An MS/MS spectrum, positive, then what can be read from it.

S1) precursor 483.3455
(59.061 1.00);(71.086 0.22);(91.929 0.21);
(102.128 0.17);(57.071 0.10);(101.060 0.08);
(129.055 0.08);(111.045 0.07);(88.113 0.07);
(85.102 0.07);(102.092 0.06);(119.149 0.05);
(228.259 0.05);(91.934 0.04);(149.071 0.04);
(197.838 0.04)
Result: Ion formula C29H48NaO4+; adduct and structure open. This ion alone may not settle the call. Some main peaks are unassigned, so the spectrum may be mixed. RT 618 s.

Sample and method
Source: Homo sapiens
Mass spectrometer: Q-Exactive
Preparation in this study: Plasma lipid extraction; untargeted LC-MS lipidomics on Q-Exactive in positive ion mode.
Clinical group: normal control
Method: positive mode LC-MS, Q-Exactive
Material: plasma
Study: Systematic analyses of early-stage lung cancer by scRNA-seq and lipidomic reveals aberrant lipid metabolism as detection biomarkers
